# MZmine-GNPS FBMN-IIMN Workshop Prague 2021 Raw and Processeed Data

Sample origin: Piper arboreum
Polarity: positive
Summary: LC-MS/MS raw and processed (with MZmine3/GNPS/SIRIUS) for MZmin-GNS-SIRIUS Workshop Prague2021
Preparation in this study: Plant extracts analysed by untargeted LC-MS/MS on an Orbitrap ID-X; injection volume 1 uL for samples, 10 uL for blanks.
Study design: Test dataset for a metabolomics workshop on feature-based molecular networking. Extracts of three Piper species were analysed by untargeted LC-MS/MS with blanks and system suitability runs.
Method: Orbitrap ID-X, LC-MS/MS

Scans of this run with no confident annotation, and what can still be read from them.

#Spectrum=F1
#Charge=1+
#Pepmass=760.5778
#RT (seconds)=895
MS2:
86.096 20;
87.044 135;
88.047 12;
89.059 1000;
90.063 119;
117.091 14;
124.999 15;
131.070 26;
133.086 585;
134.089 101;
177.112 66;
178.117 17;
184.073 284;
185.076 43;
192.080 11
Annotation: Tentatively CCCCCCCCCCCCCCOCCOCCOCCOCCOCCOCCOCCOCCOCCOCCOCCOCCO or a related isomer (C38H78O13, [M+NH4]+). Class: Organooxygen compounds. (p = 0.64).
Chance of each structure for C38H78O13 [M+NH4]+: CCCCCCCCCCCCCCOCCOCCOCCOCCOCCOCCOCCOCCOCCOCCOCCOCCO, p=64% | not listed, p=36%
Peak formulas, by exact mass: 184.073 C9H12O4+• | 177.112 C8H17O4+ | 133.086 C6H13O3+ | 89.059 C4H9O2+ | 87.044 C4H7O2+

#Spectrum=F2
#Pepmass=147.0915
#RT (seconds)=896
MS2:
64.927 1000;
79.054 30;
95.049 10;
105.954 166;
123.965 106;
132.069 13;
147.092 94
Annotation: Ion formula probably C9H11N2+. The call may need more than this one scan. Some main peaks are unassigned, so the spectrum may be mixed.

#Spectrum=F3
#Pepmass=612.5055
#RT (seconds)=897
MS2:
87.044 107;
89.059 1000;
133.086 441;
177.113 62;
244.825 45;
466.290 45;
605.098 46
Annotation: Tentatively CCCCCCCCCCCCCCCCOCCOCCOCCOCCOCCOCCOCCOCCO or a related isomer (C32H66O9, [M+NH4]+). (p = 0.51).
Chance of each structure for C32H66O9 [M+NH4]+: CCCCCCCCCCCCCCCCOCCOCCOCCOCCOCCOCCOCCOCCO, p=51% | CCCCCCCCCCCCCCCCC(O)COCCOCCOCCOCCOCCOCCOCCO, p=3% | not listed, p=46%
Peak formulas, by exact mass: 87.044 C4H7O2+

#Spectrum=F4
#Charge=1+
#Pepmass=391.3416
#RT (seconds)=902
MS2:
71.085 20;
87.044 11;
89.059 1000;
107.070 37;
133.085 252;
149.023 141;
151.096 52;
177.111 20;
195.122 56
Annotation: [M+H]+ of C22H46O5; probably 2-[2-[2-(2-tetradecoxyethoxy)ethoxy]ethoxy]ethanol, CCCCCCCCCCCCCCOCCOCCOCCOCCO or a near isomer. (p = 0.71).
Chance of each structure for C22H46O5 [M+H]+: 2-[2-[2-(2-tetradecoxyethoxy)ethoxy]ethoxy]ethanol, CCCCCCCCCCCCCCOCCOCCOCCOCCO, p=71% | not listed, p=29%
Peak formulas, by exact mass: 195.122 C8H19O5+ | 151.096 C6H15O4+

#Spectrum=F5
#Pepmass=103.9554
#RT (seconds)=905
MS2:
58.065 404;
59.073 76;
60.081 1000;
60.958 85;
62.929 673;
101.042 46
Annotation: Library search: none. No formula scored well.

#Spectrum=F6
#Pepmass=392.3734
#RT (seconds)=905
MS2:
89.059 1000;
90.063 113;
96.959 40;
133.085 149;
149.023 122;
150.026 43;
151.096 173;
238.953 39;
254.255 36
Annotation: Tentatively 2-[2-(2-hexadecoxyethoxy)ethoxy]ethanol, CCCCCCCCCCCCCCCCOCCOCCOCCO or a related isomer (C22H46O4, [M+NH4]+). (p = 0.68).
Chance of each structure for C22H46O4 [M+NH4]+: 2-[2-(2-hexadecoxyethoxy)ethoxy]ethanol, CCCCCCCCCCCCCCCCOCCOCCOCCO, p=68% | not listed, p=32%
Peak formulas, by exact mass: 151.096 C6H15O4+

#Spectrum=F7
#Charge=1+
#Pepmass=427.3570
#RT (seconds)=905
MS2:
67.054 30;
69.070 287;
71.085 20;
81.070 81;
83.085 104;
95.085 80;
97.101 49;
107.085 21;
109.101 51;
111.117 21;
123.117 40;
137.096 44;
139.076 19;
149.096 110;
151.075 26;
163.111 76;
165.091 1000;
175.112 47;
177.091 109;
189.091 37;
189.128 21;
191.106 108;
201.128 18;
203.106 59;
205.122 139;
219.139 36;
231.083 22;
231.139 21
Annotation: Tentatively CC(C)=CCCC(C)=CCCC(C)CCCC1(C)CCc2c(C)c(O)c(C)c(C)c2O1 or a related isomer (C29H46O2, [M+H]+). (p = 0.51).
Chance of each structure for C29H46O2 [M+H]+: CC(C)=CCCC(C)=CCCC(C)CCCC1(C)CCc2c(C)c(O)c(C)c(C)c2O1, p=30% | not listed, p=70%
Peak formulas, by exact mass: 205.122 C13H17O2+ | 203.106 C13H15O2+ | 191.106 C12H15O2+ | 177.091 C11H13O2+ | 175.112 C12H15O+ | 165.091 C10H13O2+ | 163.111 C11H15O+ | 149.096 C10H13O+ | 137.096 C9H13O+ | 123.117 C9H15+ | 109.101 C8H13+ | 97.101 C7H13+ | 95.085 C7H11+ | 83.085 C6H11+ | 81.070 C6H9+ | 69.070 C5H9+

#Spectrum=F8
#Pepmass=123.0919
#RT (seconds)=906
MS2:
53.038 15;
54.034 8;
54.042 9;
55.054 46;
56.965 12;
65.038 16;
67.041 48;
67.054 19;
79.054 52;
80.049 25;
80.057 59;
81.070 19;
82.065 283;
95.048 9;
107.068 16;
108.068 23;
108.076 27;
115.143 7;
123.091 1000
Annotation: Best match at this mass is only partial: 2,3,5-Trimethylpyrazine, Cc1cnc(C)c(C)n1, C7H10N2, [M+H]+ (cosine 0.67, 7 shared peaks). Candidate ion formulas, none certain: C7H11N2+ (70% of fragment height). If right, neutral C7H10N2, [M+H]+. If C7H11N2+: main product ions: 82.065 C5H8N+, 81.070 C6H9+, 80.049 C5H6N+, 79.054 C6H7+, 67.054 C5H7+, 65.038 C5H5+, 55.054 C4H7+, 53.038 C4H5+.

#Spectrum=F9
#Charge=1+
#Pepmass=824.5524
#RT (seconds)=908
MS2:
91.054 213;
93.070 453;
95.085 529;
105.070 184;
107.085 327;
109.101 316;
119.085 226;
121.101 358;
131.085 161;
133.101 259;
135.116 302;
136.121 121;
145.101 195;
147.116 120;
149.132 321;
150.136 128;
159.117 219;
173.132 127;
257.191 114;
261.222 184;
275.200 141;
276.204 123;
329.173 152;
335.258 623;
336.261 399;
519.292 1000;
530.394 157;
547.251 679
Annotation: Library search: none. No formula scored well. Low-mass fragments fit 173.132 C13H17+, 159.117 C12H15+, 149.132 C11H17+, 147.116 C11H15+, 145.101 C11H13+, 135.116 C10H15+, 133.101 C10H13+, 131.085 C10H11+, 121.101 C9H13+, 119.085 C9H11+, 109.101 C8H13+, 107.085 C8H11+, 105.070 C8H9+, 95.085 C7H11+, 93.070 C7H9+, 91.054 C7H7+.

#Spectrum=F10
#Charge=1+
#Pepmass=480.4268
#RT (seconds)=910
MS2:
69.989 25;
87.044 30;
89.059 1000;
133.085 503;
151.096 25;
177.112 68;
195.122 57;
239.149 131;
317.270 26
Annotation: Tentatively 2-[2-[2-[2-(2-hexadecoxyethoxy)ethoxy]ethoxy]ethoxy]ethanol, CCCCCCCCCCCCCCCCOCCOCCOCCOCCOCCO or a related isomer (C26H54O6, [M+NH4]+). (p = 0.54).
Chance of each structure for C26H54O6 [M+NH4]+: 2-[2-[2-[2-(2-hexadecoxyethoxy)ethoxy]ethoxy]ethoxy]ethanol, CCCCCCCCCCCCCCCCOCCOCCOCCOCCOCCO, p=54% | CCCCCCCCCCCCCCC(C)OCCOCCOCCOCCOCCO (in silico), p=4% | not listed, p=42%
Peak formulas, by exact mass: 239.149 C10H23O6+ | 195.122 C8H19O5+

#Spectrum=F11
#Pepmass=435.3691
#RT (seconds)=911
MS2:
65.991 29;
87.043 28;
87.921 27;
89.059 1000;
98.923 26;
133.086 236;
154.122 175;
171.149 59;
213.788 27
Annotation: Tentatively CCCCCCCCCCCCCCOCCOCCOCCOCCOCCO or a related isomer (C24H50O6, [M+H]+). Class: Organooxygen compounds. (p = 0.53).
Chance of each structure for C24H50O6 [M+H]+: CCCCCCCCCCCCCCOCCOCCOCCOCCOCCO, p=53% | not listed, p=47%

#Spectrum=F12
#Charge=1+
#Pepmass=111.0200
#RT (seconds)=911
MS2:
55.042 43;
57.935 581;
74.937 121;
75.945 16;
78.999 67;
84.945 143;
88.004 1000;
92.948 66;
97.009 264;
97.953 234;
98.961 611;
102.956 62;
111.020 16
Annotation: Likely inorganic or metal-containing ion. (p = 0.80)

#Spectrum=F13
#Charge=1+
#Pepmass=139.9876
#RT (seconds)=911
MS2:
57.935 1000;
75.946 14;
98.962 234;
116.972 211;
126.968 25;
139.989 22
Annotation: Likely inorganic or metal-containing ion. (p = 0.80)

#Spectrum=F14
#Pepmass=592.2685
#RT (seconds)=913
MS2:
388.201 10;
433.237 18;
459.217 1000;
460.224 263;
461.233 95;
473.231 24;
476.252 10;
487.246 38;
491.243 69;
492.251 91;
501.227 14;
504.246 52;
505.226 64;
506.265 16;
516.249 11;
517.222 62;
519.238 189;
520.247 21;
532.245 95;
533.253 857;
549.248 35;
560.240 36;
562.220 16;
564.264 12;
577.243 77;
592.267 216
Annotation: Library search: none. Candidate ion formulas, none certain: C37H38NO6+ (96% of fragment height). Precursor loses C5H8O4 to 460.224.

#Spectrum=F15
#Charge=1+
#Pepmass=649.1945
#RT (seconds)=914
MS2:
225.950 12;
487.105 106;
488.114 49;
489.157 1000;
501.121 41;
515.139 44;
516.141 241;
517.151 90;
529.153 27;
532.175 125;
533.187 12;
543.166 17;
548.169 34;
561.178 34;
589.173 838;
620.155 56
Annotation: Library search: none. Candidate ion formulas, none certain: C25H38NaO18+ (98% of fragment height). If right, neutral C25H38O18, [M+Na]+. If C25H38NaO18+: main product ions: 515.139 C22H27O14+, 501.121 C19H26NaO14+, 487.105 C18H24NaO14+.
